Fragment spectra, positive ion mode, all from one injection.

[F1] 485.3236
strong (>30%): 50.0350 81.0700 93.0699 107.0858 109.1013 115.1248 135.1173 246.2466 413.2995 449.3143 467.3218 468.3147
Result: Tentative composition C28H46NaO5+. This ion alone may not settle the call. Retention 293 s.

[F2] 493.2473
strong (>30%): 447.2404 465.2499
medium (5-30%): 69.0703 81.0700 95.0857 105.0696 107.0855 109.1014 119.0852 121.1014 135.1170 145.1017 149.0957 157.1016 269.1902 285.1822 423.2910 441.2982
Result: Low-mass fragments fit 157.1016 C12H13+, 145.1017 C11H13+, 135.1170 C10H15+, 121.1014 C9H13+, 119.0852 C9H11+, 109.1014 C8H13+, 107.0855 C8H11+, 105.0696 C8H9+, 95.0857 C7H11+, 81.0700 C6H9+, 69.0703 C5H9+. Retention 296 s.

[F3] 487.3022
strong (>30%): 487.3029 [C27H44NaO6+ precursor]
medium (5-30%): 81.0698 [C6H9+] 93.0694 [C7H9+] 95.0857 [C7H11+] 107.0856 [C8H11+] 109.1013 [C8H13+] 121.1010 [C9H13+] 123.1170 [C9H15+] 147.1169 [C11H15+] 161.1321 [C12H17+] 187.1475 [C14H19+] 445.2563 [C24H38NaO6+ loss of C3H6] 451.2780 469.2918 [C27H42NaO5+ loss of H2O]
weak (<5%): 135.1167 [C10H15+] 145.1012 [C11H13+] 302.3484 446.7075
Result: Tentative composition C27H44NaO6+. Retention 291 s.
Chance of each structure for C27H44O6 [M+Na]+: Ecdysone, CC(C(O)CCC(C)(C)O)C1CCC2(O)C3=CC(=O)C4CC(O)C(O)CC4(C)C3CCC12C 33%; 2-Deoxy-20-hydroxyecdysone, CC(C)(O)CCC(O)C(C)(O)C1CCC2(O)C3=CC(=O)C4CC(O)CCC4(C)C3CCC12C 4%; something else 63%

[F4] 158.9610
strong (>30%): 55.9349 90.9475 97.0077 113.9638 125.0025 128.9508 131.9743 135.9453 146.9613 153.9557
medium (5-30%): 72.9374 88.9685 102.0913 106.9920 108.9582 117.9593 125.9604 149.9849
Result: Likely inorganic or metal-containing ion. Retention 292 s.

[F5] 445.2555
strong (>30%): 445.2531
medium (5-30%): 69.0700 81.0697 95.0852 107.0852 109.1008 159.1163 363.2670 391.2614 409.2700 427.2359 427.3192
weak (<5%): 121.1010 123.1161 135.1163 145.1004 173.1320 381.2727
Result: Low-mass fragments fit 173.1320 C13H17+, 159.1163 C12H15+, 135.1163 C10H15+, 123.1161 C9H15+, 121.1010 C9H13+, 109.1008 C8H13+, 107.0852 C8H11+, 95.0852 C7H11+, 81.0697 C6H9+, 69.0700 C5H9+. Retention 291 s.

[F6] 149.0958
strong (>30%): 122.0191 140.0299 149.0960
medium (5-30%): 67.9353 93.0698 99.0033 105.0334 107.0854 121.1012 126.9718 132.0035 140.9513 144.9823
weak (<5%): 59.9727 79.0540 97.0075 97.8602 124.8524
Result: Ion formula C10H13O+; adduct and structure open. Retention 296 s.

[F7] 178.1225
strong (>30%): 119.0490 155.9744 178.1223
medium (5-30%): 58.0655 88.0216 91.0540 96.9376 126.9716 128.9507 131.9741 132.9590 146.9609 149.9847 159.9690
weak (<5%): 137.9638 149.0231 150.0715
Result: Ion formula C11H16NO+; adduct and structure open. Retention 296 s.

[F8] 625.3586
strong (>30%): 150.0915 [C9H12NO+] 182.1175 [C10H16NO2+] 291.1700 [C16H23N2O3+] 307.2011 [C17H27N2O3+]
medium (5-30%): 108.0806 [C7H10N+] 140.0682 166.0861 [C9H12NO2+] 208.0970 [C11H14NO3+] 247.2240 259.1453 275.1746 [C16H23N2O2+] 333.1789 379.1971 [C18H27N4O5+] 428.3855
Result: Tentative composition C34H49N4O7+. Retention 295 s.

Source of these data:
Species: Rattus norvegicus
Mass spectrometer: maXis
This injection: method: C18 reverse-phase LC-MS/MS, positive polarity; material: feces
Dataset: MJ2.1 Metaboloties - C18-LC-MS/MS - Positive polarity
